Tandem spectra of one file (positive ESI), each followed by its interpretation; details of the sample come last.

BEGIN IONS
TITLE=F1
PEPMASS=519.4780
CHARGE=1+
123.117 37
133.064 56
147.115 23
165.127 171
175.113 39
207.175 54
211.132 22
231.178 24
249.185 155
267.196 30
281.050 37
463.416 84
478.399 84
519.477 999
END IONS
Mass differences fit C4H8 to 463.416. Fragments with one fitting formula: 165.127 C11H17O+, 123.117 C9H15+. No formula scored well. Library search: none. Observed at 13.2 min.

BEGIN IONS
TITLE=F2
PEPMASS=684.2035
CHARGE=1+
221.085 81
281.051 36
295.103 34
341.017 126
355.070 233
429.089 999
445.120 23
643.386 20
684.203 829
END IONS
Reads as siloxane background ion. Observed at 13.5 min.

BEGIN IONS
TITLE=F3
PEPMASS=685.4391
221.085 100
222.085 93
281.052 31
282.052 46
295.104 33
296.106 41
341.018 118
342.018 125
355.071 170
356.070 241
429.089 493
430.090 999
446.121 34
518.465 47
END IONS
Reads as siloxane background ion. Observed at 13.6 min.

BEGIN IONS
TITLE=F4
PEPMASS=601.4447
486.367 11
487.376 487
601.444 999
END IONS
Tentative formulas, best first: C35H62NaO6+ 0.12. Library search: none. Observed at 13.7 min.

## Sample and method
Acquired on: Shimadzu 9030 QTOF mass spectrometer
Study design: Streptomyces sp. MBT84 was grown on minimal medium agar with or without catechol to test whether catechol elicits expression of biosynthetic gene clusters. Extracts were profiled by LC-MS/MS and molecular networking, alongside medium blanks.
Run details: medium: minimal medium agar with 1% glycerol, 0.5% mannitol, 25 mM TES; run type: medium control; time: 5 days
Title: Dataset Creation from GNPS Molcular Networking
